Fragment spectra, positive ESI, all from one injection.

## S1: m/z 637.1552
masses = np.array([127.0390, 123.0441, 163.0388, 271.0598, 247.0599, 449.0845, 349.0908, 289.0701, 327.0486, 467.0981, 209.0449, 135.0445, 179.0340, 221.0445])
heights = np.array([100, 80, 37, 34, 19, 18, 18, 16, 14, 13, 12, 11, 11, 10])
assignment = ["C6H7O3+", "C7H7O2+", "C9H7O3+", "C15H11O5+", "C13H11O5+", "C24H17O9+", "C17H17O8+", "C15H13O6+", "C17H11O7+", "C24H19O10+", "C10H9O5+", "C8H7O2+", "C9H7O4+", "C11H9O5+"]
Call: [M+H]+ of C32H28O14, probably O=C(O)CC1c2c(O)cc(O)c(C3c4c(O)cc(O)cc4OC(c4ccc(O)c(O)c4)C3O)c2OC(c2ccc(O)c(O)c2)C1O. (p = 0.73). Retention 254 s.
Candidates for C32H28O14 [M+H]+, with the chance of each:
- O=C(O)CC1c2c(O)cc(O)c(C3c4c(O)cc(O)cc4OC(c4ccc(O)c(O)c4)C3O)c2OC(c2ccc(O)c(O)c2)C1O: 73%
- something else: 27%

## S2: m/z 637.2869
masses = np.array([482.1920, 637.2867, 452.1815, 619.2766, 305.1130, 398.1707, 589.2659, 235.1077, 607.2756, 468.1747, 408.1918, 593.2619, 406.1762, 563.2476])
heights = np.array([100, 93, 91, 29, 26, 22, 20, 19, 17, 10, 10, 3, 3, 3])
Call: Losses from the precursor: H2O to 619.2766, CH2O to 607.2756. Tentative formulas, best first: C33H41N4O9+, score 0.19. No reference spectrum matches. Retention 281 s.

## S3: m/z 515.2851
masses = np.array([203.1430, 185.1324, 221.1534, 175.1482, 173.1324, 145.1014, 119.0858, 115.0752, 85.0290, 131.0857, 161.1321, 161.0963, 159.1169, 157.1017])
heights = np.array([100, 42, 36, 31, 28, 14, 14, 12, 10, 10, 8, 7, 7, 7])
assignment = ["C14H19O+", "C14H17+", "C14H21O2+", "C13H19+", "C13H17+", "C11H13+", "C9H11+", "C6H11O2+", "C4H5O2+", "C10H11+", "C12H17+", "C11H13O+", "C12H15+", "C12H13+"]
Call: Tentative composition C26H43O10+. (p = 0.79). Retention 251 s.

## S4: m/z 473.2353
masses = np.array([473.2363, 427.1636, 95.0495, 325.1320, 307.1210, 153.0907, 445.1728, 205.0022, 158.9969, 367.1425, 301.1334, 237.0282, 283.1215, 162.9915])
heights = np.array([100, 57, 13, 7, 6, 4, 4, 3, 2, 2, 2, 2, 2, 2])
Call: Tentative composition C21H38NaO10+. A better scan would help confirm this. Retention 235 s.

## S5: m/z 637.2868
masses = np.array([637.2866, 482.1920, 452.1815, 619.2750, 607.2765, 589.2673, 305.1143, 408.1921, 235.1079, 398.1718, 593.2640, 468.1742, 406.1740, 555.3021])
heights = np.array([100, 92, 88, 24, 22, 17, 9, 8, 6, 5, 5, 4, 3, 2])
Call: Losses from the precursor: H2O to 619.2750, CH2O to 607.2765. Tentative formulas, best first: C33H41N4O9+, score 0.23. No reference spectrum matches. Retention 282 s.

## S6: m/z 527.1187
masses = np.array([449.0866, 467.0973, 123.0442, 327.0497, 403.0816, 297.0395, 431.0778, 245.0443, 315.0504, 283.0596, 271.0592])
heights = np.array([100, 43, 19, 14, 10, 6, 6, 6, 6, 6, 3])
assignment = ["C24H17O9+", "C24H19O10+", "C7H7O2+", "C17H11O7+", "C23H15O7+", "C16H9O6+", "C24H15O8+", "C13H9O5+", "C16H11O7+", "C16H11O5+", ""]
Call: C26H23O12+; most likely C26H22O12 as [M+H]+. No structure assigned. (p = 0.87). Retention 279 s.

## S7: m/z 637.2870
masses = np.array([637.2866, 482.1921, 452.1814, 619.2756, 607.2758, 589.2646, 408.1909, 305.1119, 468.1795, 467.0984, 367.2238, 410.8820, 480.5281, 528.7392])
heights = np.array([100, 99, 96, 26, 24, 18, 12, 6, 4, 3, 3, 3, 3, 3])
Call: Losses from the precursor: H2O to 619.2756, CH2O to 607.2758. Tentative formulas, best first: C33H41N4O9+, score 0.25. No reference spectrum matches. Retention 278 s.

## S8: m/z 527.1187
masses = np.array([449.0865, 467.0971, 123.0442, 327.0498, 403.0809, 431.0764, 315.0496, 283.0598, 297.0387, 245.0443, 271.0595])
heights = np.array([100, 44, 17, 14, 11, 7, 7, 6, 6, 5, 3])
assignment = ["C24H17O9+", "C24H19O10+", "C7H7O2+", "C17H11O7+", "C23H15O7+", "C24H15O8+", "C16H11O7+", "C16H11O5+", "C16H9O6+", "C13H9O5+", ""]
Call: C26H23O12+; most likely C26H22O12 as [M+H]+. No structure assigned. (p = 0.87). Retention 278 s.

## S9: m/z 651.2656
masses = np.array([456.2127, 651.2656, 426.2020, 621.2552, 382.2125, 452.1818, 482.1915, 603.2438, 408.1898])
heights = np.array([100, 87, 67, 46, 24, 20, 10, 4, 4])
assignment = ["C24H30N3O6+", "C33H39N4O10+ precursor", "C23H28N3O5+", "C32H37N4O9+", "C22H28N3O3+", "C24H26N3O6+", "C25H28N3O7+", "", ""]
Call: Tentative composition C33H39N4O10+. A better scan would help confirm this. (p = 0.72). Retention 277 s.

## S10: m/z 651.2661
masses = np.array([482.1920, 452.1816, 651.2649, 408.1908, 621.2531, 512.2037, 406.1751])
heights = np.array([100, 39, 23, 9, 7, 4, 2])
assignment = ["C25H28N3O7+", "C24H26N3O6+", "C33H39N4O10+ precursor", "C23H26N3O4+", "C32H37N4O9+", "C26H30N3O8+", ""]
Call: Tentative composition C33H39N4O10+. A better scan would help confirm this. (p = 0.72). Retention 257 s.

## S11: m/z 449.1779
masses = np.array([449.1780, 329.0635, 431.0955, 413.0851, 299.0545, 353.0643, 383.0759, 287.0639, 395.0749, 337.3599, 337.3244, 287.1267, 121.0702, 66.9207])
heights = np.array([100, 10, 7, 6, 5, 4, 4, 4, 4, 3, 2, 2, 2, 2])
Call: Tentative composition C23H29O9+. A better scan would help confirm this. Retention 260 s.

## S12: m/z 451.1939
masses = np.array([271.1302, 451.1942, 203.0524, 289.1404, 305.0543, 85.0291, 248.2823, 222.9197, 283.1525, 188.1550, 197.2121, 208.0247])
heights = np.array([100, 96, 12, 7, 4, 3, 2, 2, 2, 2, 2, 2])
assignment = ["C15H20NaO3+", "C21H32NaO9+ precursor", "C6H12NaO6+", "C15H22NaO4+", "", "", "", "", "", "", "", ""]
Call: C21H32NaO9+; most likely C21H32O9 as [M+Na]+. No structure assigned. Class: Prenol lipids. (p = 0.73). Retention 262 s.
Candidates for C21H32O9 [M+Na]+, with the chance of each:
- C=C(C(=O)O)C1CC(OC2OC(CO)C(O)C(O)C2O)C(=C)C2CCC(C)(O)C2C1: 16%
- something else: 84%

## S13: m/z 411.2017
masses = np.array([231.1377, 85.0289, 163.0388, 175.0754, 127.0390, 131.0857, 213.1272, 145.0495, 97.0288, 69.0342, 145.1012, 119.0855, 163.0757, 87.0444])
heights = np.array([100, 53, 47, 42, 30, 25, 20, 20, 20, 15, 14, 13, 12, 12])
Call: Losses from the precursor: C6H12O6 to 231.1377. Tentative formulas, best first: C21H31O8+, score 0.84. The first would be C21H30O8 as [M+H]+. Under C21H31O8+: peaks explained: 231.1377 C15H19O2+, 213.1272 C15H17O+, 175.0754 C11H11O2+, 163.0757 C10H11O2+, 163.0388 C9H7O3+, 145.1012 C11H13+, 145.0495 C6H9O4+, 131.0857 C10H11+, 127.0390 C6H7O3+, 119.0855 C9H11+, 97.0288 C5H5O2+, 87.0444 C4H7O2+, 85.0289 C4H5O2+, 69.0342 C4H5O+. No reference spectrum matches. Retention 283 s.

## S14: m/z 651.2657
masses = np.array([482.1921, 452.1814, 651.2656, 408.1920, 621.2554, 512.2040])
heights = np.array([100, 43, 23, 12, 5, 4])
assignment = ["C25H28N3O7+", "C24H26N3O6+", "C33H39N4O10+ precursor", "C23H26N3O4+", "C32H37N4O9+", ""]
Call: Tentative composition C33H39N4O10+. A better scan would help confirm this. (p = 0.72). Retention 273 s.

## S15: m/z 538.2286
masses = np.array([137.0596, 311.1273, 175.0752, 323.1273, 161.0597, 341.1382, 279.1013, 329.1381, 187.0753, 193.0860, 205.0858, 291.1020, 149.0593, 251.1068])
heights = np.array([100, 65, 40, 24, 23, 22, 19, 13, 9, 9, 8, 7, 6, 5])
assignment = ["C8H9O2+", "C19H19O4+", "C11H11O2+", "", "C10H9O2+", "C20H21O5+", "C18H15O3+", "C19H21O5+", "C12H11O2+", "C11H13O3+", "C12H13O3+", "C19H15O3+", "C9H9O2+", "C17H15O2+"]
Call: [M+NH4]+ of C26H32O11; a weak lead is COc1cc(C2Oc3c(OC)cc(C=CCO)cc3C2COC2OC(CO)C(O)C(O)C2O)ccc1O or something close to it. (p = 0.51). Retention 266 s.
Candidates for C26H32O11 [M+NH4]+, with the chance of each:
- Dehydrodiconiferyl alcohol 4-O-beta-D-glucopyranoside, COc1cc(C2Oc3c(OC)cc(C=CCO)cc3C2CO)ccc1OC1OC(CO)C(O)C(O)C1O: 30%
- COc1cc(C2Oc3c(OC)cc(C=CCO)cc3C2COC2OC(CO)C(O)C(O)C2O)ccc1O: 5%
- COc1cc(C2Oc3c(OC)cc(C=CCOC4OC(CO)C(O)C(O)C4O)cc3C2CO)ccc1O: 5%
- something else: 60%

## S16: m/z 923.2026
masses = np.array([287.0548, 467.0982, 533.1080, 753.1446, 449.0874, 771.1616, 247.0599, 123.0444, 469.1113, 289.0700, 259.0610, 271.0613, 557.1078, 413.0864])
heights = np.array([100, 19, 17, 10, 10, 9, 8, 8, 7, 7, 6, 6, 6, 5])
assignment = ["C15H11O6+", "C24H19O10+", "C28H21O11+", "C39H29O16+", "C24H17O9+", "", "C13H11O5+", "C7H7O2+", "C24H21O10+", "C15H13O6+", "C14H11O5+", "C15H11O5+", "C30H21O11+", "C21H17O9+"]
Call: [M+H]+ of C47H38O20; a weak lead is O=C(O)CC1c2c(O)cc(O)c(C3c4c(O)cc5c(c4OC(c4ccc(O)c(O)c4)C3O)C3c4c(O)cc(O)cc4OC(c4ccc(O)c(O)c4)(O5)C3O)c2OC(c2ccc(O)c(O)c2)C1O or something close to it. (p = 0.51). Retention 240 s.
Candidates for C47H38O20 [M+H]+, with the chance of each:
- O=C(O)CC1c2c(O)cc(O)c(C3c4c(O)cc5c(c4OC(c4ccc(O)c(O)c4)C3O)C3c4c(O)cc(O)cc4OC(c4ccc(O)c(O)c4)(O5)C3O)c2OC(c2ccc(O)c(O)c2)C1O: 35%
- something else: 65%

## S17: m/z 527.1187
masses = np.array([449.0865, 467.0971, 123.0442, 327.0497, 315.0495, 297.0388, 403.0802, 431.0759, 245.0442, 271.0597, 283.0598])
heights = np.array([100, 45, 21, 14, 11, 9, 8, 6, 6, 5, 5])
assignment = ["C24H17O9+", "C24H19O10+", "C7H7O2+", "C17H11O7+", "C16H11O7+", "C16H9O6+", "C23H15O7+", "C24H15O8+", "C13H9O5+", "C15H11O5+", "C16H11O5+"]
Call: C26H23O12+; most likely C26H22O12 as [M+H]+. No structure assigned. (p = 0.87). Retention 265 s.

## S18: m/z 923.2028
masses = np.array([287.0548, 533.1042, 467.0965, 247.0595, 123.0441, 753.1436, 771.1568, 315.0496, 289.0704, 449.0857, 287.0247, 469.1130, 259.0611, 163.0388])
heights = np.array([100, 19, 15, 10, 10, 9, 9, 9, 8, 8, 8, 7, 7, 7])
assignment = ["C15H11O6+", "", "C24H19O10+", "C13H11O5+", "C7H7O2+", "C39H29O16+", "C39H31O17+", "C16H11O7+", "C15H13O6+", "C24H17O9+", "C7H11O12+", "C24H21O10+", "C14H11O5+", "C9H7O3+"]
Call: [M+H]+ of C47H38O20; a weak lead is O=C(O)CC1c2c(O)cc(O)c(C3c4c(O)cc5c(c4OC(c4ccc(O)c(O)c4)C3O)C3c4c(O)cc(O)cc4OC(c4ccc(O)c(O)c4)(O5)C3O)c2OC(c2ccc(O)c(O)c2)C1O or something close to it. (p = 0.51). Retention 241 s.
Candidates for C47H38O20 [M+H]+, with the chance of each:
- O=C(O)CC1c2c(O)cc(O)c(C3c4c(O)cc5c(c4OC(c4ccc(O)c(O)c4)C3O)C3c4c(O)cc(O)cc4OC(c4ccc(O)c(O)c4)(O5)C3O)c2OC(c2ccc(O)c(O)c2)C1O: 35%
- something else: 65%

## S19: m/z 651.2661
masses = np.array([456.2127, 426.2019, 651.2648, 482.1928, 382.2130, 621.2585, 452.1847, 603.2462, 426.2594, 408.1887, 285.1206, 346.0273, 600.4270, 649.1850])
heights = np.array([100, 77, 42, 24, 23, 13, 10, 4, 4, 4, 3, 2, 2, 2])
assignment = ["C24H30N3O6+", "C23H28N3O5+", "C33H39N4O10+ precursor", "C25H28N3O7+", "C22H28N3O3+", "C32H37N4O9+", "C29H26NO4+", "C32H35N4O8+", "", "", "", "", "", ""]
Call: Tentative composition C33H39N4O10+. A better scan would help confirm this. (p = 0.72). Retention 276 s.

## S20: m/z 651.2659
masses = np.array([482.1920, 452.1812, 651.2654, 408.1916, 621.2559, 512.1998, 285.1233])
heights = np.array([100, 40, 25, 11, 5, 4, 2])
assignment = ["C25H28N3O7+", "C24H26N3O6+", "C33H39N4O10+ precursor", "C23H26N3O4+", "C32H37N4O9+", "", ""]
Call: Tentative composition C33H39N4O10+. A better scan would help confirm this. (p = 0.72). Retention 274 s.

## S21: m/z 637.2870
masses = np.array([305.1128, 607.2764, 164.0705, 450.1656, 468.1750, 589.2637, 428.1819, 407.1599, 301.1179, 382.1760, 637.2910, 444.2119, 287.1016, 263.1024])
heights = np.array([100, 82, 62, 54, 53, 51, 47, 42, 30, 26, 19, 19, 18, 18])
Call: Losses from the precursor: CH2O to 607.2764. No confident formula. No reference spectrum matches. Retention 283 s.

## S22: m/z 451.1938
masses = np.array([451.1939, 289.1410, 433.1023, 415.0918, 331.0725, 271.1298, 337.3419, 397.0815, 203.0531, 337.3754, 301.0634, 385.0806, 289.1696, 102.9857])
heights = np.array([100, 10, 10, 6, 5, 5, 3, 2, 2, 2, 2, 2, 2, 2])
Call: Tentative composition C21H32NaO9+. Retention 255 s.

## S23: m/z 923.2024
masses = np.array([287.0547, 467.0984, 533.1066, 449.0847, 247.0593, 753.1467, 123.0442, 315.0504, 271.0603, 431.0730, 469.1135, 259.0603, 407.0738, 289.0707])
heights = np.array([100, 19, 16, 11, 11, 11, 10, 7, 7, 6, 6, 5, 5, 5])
assignment = ["C15H11O6+", "C24H19O10+", "C28H21O11+", "C24H17O9+", "C13H11O5+", "C39H29O16+", "C7H7O2+", "C16H11O7+", "C15H11O5+", "", "C24H21O10+", "C14H11O5+", "", "C15H13O6+"]
Call: [M+H]+ of C47H38O20; a weak lead is O=C(O)CC1c2c(O)cc(O)c(C3c4c(O)cc5c(c4OC(c4ccc(O)c(O)c4)C3O)C3c4c(O)cc(O)cc4OC(c4ccc(O)c(O)c4)(O5)C3O)c2OC(c2ccc(O)c(O)c2)C1O or something close to it. Class: Flavonoids. (p = 0.51). Retention 237 s.
Candidates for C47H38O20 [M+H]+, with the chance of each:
- O=C(O)CC1c2c(O)cc(O)c(C3c4c(O)cc5c(c4OC(c4ccc(O)c(O)c4)C3O)C3c4c(O)cc(O)cc4OC(c4ccc(O)c(O)c4)(O5)C3O)c2OC(c2ccc(O)c(O)c2)C1O: 35%
- something else: 65%

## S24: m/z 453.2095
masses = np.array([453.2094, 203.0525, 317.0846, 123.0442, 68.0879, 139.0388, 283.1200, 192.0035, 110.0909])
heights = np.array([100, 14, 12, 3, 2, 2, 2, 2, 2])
assignment = ["C21H34NaO9+ precursor", "C6H12NaO6+", "C11H18NaO9+", "C7H7O2+", "", "C7H7O3+", "", "C7H5NaO5+•", ""]
Call: Tentative composition C21H34NaO9+. (p = 0.74). Retention 245 s.

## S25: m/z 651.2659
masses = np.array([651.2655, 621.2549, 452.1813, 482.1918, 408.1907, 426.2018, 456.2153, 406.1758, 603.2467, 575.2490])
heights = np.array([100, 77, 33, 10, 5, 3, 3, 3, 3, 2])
assignment = ["C33H39N4O10+ precursor", "C32H37N4O9+", "C24H26N3O6+", "C25H28N3O7+", "C23H26N3O4+", "C23H28N3O5+", "", "", "", ""]
Call: Tentative composition C33H39N4O10+. A better scan would help confirm this. (p = 0.72). Retention 278 s.

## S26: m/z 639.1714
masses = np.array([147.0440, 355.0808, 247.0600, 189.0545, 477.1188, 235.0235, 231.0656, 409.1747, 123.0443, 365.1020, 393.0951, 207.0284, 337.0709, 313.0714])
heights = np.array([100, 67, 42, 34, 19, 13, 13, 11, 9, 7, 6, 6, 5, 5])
assignment = ["C9H7O2+", "C19H15O7+", "C13H11O5+", "C11H9O3+", "C26H21O9+", "C11H7O6+", "C13H11O4+", "", "C7H7O2+", "C21H17O6+", "C22H17O7+", "C10H7O5+", "C19H13O6+", "C17H13O6+"]
Call: C32H31O14+; most likely C32H30O14 as [M+H]+. No structure assigned. (p = 0.87). Retention 283 s.

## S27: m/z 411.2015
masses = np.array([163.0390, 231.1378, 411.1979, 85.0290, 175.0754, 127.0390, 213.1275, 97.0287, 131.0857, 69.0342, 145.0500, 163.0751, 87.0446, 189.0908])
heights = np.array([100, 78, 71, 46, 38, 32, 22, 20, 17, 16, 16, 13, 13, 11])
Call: Losses from the precursor: C6H12O6 to 231.1378. Tentative formulas, best first: C21H31O8+, score 0.84. The first would be C21H30O8 as [M+H]+. Under C21H31O8+: fragments: 231.1378 C15H19O2+, 213.1275 C15H17O+, 189.0908 C12H13O2+, 175.0754 C11H11O2+, 163.0751 C10H11O2+, 163.0390 C9H7O3+, 145.0500 C6H9O4+, 131.0857 C10H11+, 127.0390 C6H7O3+, 97.0287 C5H5O2+, 87.0446 C4H7O2+, 85.0290 C4H5O2+, 69.0342 C4H5O+. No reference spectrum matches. Retention 284 s.

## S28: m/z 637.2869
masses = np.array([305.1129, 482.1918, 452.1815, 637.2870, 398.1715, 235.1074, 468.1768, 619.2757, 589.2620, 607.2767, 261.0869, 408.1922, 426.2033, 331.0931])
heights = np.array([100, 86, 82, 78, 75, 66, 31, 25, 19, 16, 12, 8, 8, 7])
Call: Losses from the precursor: H2O to 619.2757, CH2O to 607.2767. Tentative formulas, best first: C33H41N4O9+, score 0.17. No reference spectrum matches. Retention 280 s.

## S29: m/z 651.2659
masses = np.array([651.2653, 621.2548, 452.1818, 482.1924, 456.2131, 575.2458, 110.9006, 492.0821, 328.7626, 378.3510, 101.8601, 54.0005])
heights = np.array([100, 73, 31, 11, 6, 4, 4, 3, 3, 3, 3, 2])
assignment = ["C33H39N4O10+ precursor", "C32H37N4O9+", "C24H26N3O6+", "C25H28N3O7+", "C24H30N3O6+", "", "", "", "", "", "", ""]
Call: Tentative composition C33H39N4O10+. A better scan would help confirm this. (p = 0.72). Retention 279 s.

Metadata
Sample origin: Neoblechnum brasiliense
Acquired on: Orbitrap Fusion
Study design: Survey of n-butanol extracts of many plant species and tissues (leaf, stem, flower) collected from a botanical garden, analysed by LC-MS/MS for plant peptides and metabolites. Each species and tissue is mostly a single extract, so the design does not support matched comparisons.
Material: leaf
Setting: botanical garden, adult live plants
Dataset: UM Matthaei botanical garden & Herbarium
